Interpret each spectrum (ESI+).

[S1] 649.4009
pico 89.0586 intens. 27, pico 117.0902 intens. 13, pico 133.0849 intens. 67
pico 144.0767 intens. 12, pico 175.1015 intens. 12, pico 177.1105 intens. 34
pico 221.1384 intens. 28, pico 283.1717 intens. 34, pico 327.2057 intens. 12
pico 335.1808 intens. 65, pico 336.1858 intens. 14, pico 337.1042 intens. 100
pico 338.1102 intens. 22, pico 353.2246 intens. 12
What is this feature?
No formula scored well. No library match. Eluted at 4.5 min.

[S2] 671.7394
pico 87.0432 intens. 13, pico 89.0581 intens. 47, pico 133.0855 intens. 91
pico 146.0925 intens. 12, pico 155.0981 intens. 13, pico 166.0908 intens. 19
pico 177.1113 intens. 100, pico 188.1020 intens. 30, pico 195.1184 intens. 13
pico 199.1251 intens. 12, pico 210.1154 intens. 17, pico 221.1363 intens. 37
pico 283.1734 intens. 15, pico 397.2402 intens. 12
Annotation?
Small ions: 133.0855 C6H13O3+, 87.0432 C4H7O2+. Possible markers: 133.0855 (polyethylene glycol unit). No formula scored well. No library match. Eluted at 4.6 min.

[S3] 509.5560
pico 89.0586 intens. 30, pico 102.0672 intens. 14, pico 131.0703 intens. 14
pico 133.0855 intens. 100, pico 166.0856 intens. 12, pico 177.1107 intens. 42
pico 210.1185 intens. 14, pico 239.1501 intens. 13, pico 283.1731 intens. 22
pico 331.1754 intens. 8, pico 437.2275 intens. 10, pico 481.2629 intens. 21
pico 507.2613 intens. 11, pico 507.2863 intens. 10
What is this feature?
Small ions: 133.0855 C6H13O3+, 131.0703 C6H11O3+, 89.0586 C4H9O2+. Possible markers: 133.0855 (polyethylene glycol unit), 89.0586 (polyethylene glycol unit). No formula scored well. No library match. Eluted at 4.6 min.

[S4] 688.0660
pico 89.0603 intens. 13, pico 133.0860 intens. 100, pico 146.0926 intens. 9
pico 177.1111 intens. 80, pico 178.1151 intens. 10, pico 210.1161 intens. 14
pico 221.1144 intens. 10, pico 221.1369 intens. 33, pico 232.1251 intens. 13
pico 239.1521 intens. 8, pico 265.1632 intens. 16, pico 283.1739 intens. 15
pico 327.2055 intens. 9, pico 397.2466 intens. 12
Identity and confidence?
Small ions: 133.0860 C6H13O3+, 89.0603 C4H9O2+. Possible markers: 133.0860 (polyethylene glycol unit). No formula scored well. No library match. Eluted at 4.6 min.

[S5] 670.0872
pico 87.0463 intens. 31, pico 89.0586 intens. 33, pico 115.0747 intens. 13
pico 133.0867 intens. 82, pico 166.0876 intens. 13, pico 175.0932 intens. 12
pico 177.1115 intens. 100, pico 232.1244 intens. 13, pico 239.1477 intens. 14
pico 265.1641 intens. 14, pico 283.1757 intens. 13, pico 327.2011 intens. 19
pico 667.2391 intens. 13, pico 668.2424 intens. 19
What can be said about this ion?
Small ions: 89.0586 C4H9O2+. Possible markers: 89.0586 (polyethylene glycol unit). No formula scored well. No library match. Eluted at 4.6 min.

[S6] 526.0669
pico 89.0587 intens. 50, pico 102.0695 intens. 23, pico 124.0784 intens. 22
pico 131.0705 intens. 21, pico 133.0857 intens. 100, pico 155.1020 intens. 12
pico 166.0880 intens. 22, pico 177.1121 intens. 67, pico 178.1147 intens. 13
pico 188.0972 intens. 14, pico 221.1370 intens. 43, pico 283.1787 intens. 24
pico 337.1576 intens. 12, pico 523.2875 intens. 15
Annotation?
Small ions: 133.0857 C6H13O3+, 131.0705 C6H11O3+, 89.0587 C4H9O2+. Possible markers: 133.0857 (polyethylene glycol unit), 89.0587 (polyethylene glycol unit). No formula scored well. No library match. Eluted at 4.6 min.

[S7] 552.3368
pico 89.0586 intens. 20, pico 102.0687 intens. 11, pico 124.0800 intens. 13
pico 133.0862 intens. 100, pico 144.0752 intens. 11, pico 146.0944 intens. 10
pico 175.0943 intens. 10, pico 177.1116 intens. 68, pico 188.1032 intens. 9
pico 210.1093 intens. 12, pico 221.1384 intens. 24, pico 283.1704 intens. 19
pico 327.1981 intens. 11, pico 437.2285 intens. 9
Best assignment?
Small ions: 133.0862 C6H13O3+, 89.0586 C4H9O2+. Possible markers: 133.0862 (polyethylene glycol unit), 89.0586 (polyethylene glycol unit). No formula scored well. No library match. Eluted at 4.6 min.

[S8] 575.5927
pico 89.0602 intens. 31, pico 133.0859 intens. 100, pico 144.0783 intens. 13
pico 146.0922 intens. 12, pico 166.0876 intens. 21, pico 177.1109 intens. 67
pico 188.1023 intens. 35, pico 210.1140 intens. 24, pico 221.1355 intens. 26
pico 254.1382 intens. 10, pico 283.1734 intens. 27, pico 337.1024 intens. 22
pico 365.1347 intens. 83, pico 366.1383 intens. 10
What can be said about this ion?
Small ions: 133.0859 C6H13O3+, 89.0602 C4H9O2+. Possible markers: 133.0859 (polyethylene glycol unit), 89.0602 (polyethylene glycol unit). No formula scored well. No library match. Eluted at 4.6 min.

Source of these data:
Organism or sample type: Homo sapiens
Instrument: maXis
Study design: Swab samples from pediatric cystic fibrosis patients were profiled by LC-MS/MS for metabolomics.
Method: maXis LC-MS/MS
Clinical group: pediatric cystic fibrosis
Study: Pediatric CF samples
